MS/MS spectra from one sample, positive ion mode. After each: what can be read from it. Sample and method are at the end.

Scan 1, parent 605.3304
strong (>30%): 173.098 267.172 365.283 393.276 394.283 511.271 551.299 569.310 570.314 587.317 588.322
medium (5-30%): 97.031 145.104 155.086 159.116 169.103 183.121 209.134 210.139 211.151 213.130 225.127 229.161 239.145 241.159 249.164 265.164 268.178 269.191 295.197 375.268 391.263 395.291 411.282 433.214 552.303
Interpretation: Ion formula probably C33H49O10+. Elutes at 5.3 min.

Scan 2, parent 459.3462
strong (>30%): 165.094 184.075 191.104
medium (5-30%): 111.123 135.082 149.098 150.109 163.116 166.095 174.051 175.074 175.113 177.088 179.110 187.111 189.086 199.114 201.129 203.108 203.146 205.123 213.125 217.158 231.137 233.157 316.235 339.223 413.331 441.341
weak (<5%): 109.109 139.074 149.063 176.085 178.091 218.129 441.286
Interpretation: Precursor loses H2O to 441.341. Low-mass fragments fit 135.082 C9H11O+. Elutes at 7.3 min.

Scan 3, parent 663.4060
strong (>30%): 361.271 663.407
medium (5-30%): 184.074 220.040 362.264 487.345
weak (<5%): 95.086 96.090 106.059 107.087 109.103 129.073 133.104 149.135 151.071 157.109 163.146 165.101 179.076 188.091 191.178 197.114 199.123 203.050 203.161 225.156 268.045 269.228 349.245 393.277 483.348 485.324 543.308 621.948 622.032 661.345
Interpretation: Precursor loses C6H12O6 to 483.348. Low-mass fragments fit 95.086 C7H11+. Elutes at 5.5 min.

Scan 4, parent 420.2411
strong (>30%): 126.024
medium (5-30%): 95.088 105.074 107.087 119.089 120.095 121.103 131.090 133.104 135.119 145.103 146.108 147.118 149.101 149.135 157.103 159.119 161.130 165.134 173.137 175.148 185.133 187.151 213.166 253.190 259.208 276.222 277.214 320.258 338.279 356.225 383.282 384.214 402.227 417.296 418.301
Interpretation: Low-mass fragments fit 157.103 C12H13+, 147.118 C11H15+, 145.103 C11H13+, 121.103 C9H13+, 107.087 C8H11+. Elutes at 5.1 min.

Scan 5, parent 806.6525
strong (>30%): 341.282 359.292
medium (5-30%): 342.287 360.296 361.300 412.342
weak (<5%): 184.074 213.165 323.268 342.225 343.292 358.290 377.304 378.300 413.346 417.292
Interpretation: Ion formula probably C48H88NO8+. Another ion of the same compound would help confirm this. Elutes at 5.1 min.

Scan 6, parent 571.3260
strong (>30%): 126.023 145.103 157.101 [C12H13+] 159.121 183.118 [C14H15+] 197.132 [C15H17+] 211.150 [C16H19+] 213.159 223.148 [C17H19+] 225.164 [C17H21+] 249.164 [C19H21+] 251.179 [C19H23+] 252.182 253.195 [C19H25+] 377.286 [C27H37O+] 393.316 [C28H41O+] 460.252 471.345 [C30H47O4+ loss of C3O4] 518.328 519.337 553.314 [C33H45O7+ loss of H2O] 571.323 [C33H47O8+ precursor]
medium (5-30%): 107.087 109.104 173.134 [C13H17+] 185.130 195.119 199.147 [C15H19+] 227.174 239.181 [C18H23+] 241.191 254.202 255.212 [C19H27+] 264.121 335.235 453.336 [C30H45O3+]
Interpretation: Ion formula probably C33H47O8+. Elutes at 5.1 min.

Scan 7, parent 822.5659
strong (>30%): 146.984 [C4H4O4P+] 184.075 [C5H15NO4P+] 643.469 767.460
medium (5-30%): 185.078 335.259 [C21H35O3+] 621.487 637.484 638.487 639.494 640.496 641.453 [C36H66O7P+] 641.490 644.471 761.475 763.486 768.471
weak (<5%): 135.122 164.993 184.006 186.075 203.178 463.224 489.233 622.501 642.442 642.473 655.483 762.478 765.449 765.497 820.543 822.567 [C46H81NO9P+ precursor]
Interpretation: A weak lead: PC 38:6;O, C46H80NO9P, [M+H]+. A better scan would help confirm this. Elutes at 8.5 min.

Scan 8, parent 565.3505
strong (>30%): 126.024 [C2H8NO3S+] 440.337 [C25H46NO5+] 441.336 [C24H45N2O5+] 565.351 [C27H53N2O8S+ precursor]
medium (5-30%): 144.103 [C7H14NO2+] 149.134 [C11H17+] 162.115 181.165 233.224 [C12H29N2O2+] 251.237 [C17H31O+] 261.222 [C18H29O+] 277.217 [C18H29O2+] 279.227 [C13H31N2O4+] 297.244 [C18H33O3+] 315.250 316.267 [C18H38NOS+] 353.269 [C21H37O4+] 381.261 [C17H37N2O7+] 386.236 [C20H36NO4S+] 387.231 [C19H35N2O4S+] 404.246 [C20H38NO5S+] 438.323 439.335 [C25H47N2O2S+] 563.332
weak (<5%): 95.094 97.064 [C6H9O+] 111.079 140.122 163.117 165.132 167.148 185.140 255.158 [C9H23N2O6+] 296.264 379.241 404.203
Interpretation: C27H53N2O8S+; most likely C27H52N2O8S as [M+H]+. No structure assigned. Likely class: Fatty Acyls. Elutes at 4.8 min.
Possible structures for C27H52N2O8S [M+H]+ (probability): C[N+](C)(C)CC(CC(=O)[O-])OC(=O)CCCCCCCCCCCCCCCCC(=O)NCCS(=O)(=O)O (in silico): 22% | not listed: 78%

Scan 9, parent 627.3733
strong (>30%): 397.312 [C27H41O2+] 555.331 [C33H47O7+ loss of H8O4] 573.341 [C33H49O8+ loss of 3 H2O] 609.305
medium (5-30%): 105.075 143.088 145.103 [C11H13+] 159.117 [C12H15+] 187.151 197.134 [C15H17+] 199.147 [C15H19+] 201.165 [C15H21+] 213.167 227.183 241.196 [C18H25+] 251.184 253.192 255.214 377.289 [C20H41O6+] 379.306 [C20H43O6+] 380.298 395.293 398.311 413.307 [C27H41O3+] 415.319 [C27H43O3+] 451.280 453.299 529.296 530.286 537.324 [C33H45O6+ loss of H10O5] 547.307 556.334 574.341 575.298 610.304 624.041
Interpretation: Ion formula probably C33H55O11+. Likely class: Steroids and steroid derivatives. Elutes at 5.3 min.

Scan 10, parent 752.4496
strong (>30%): 184.074 [C5H15NO4P+] 189.032 [C7H10O4P+] 605.394 606.402
medium (5-30%): 143.031 145.063 165.094 177.088 203.112 224.071 459.328 502.363 [C27H53NO5P+] 502.385 607.400 659.406 734.441 [C40H65NO9P+ loss of H2O]
weak (<5%): 151.073 155.083 166.090 185.077 186.081 191.042 191.112 195.046 207.044 207.058 219.138 [C14H19O2+] 231.042 243.038 429.239 431.280 503.373 530.344 605.245 734.377 735.417
Interpretation: A weak lead: PS 34:6, C40H66NO10P, [M+H]+. Elutes at 6.7 min.

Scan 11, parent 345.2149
strong (>30%): 285.196 [C18H25N2O+ loss of C2H4O2] 345.217 [C20H29N2O3+ precursor]
medium (5-30%): 146.061 [C9H8NO+] 147.058 160.063 161.071 [C9H9N2O+] 173.072 [C10H9N2O+] 174.076 184.079 187.088 [C11H11N2O+] 206.067 216.068 [C12H10NO3+] 219.077 [C11H11N2O3+] 284.200 286.202
weak (<5%): 162.058 170.065 172.040 [C10H6NO2+] 185.076 186.078 187.049 201.069 201.102 205.061 [C10H9N2O3+] 220.075 229.134 243.146 283.215 299.215 301.227
Interpretation: C20H29N2O3+; most likely C20H28N2O3 as [M+H]+. No structure assigned. Elutes at 5.0 min.

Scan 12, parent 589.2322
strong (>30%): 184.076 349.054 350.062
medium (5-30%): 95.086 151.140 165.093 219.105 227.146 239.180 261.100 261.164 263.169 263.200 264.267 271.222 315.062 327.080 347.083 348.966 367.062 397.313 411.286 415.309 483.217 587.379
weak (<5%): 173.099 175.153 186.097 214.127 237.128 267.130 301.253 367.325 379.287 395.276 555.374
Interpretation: Low-mass fragments fit 165.093 C10H13O2+, 95.086 C7H11+. Elutes at 6.1 min.

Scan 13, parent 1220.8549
strong (>30%): 802.535 828.551 829.557
medium (5-30%): 184.075 645.487 743.469 769.480 778.528 778.590 779.521 802.398 802.452 [C42H64N3O12+] 803.539 804.500 806.573 807.559 807.588 808.577 829.479 [C36H65N10O12+] 830.557
weak (<5%): 146.985 185.077 645.412 725.599 770.513 778.442 779.569 782.563 802.358 803.448 804.549 805.571 815.558 821.545 827.548 829.385
Interpretation: Ion formula probably C62H114N11O13+. Elutes at 9.2 min.

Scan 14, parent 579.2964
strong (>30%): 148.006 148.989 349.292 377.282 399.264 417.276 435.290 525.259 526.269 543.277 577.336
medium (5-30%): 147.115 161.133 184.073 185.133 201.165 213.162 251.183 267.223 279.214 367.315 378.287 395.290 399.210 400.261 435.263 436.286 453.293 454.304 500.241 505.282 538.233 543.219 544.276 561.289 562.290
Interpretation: Precursor loses H2O to 561.289, 2 H2O to 543.277. Low-mass fragments fit 161.133 C12H17+. Elutes at 5.2 min.

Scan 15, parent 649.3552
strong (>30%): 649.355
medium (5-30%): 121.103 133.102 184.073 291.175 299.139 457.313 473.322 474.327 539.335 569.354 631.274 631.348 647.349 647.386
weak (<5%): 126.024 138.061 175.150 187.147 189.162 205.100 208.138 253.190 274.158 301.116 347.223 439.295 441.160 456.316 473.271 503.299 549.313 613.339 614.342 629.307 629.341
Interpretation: Precursor loses H2O to 631.348, 2 H2O to 613.339, C6H10O4 to 503.299. Low-mass fragments fit 133.102 C10H13+, 121.103 C9H13+. Elutes at 5.3 min.

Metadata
Source given for the study: animalia
Instrument: maXis
Preparation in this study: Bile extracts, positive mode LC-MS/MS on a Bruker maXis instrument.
Method: positive mode LC-MS/MS, maXis
Material: bile
Data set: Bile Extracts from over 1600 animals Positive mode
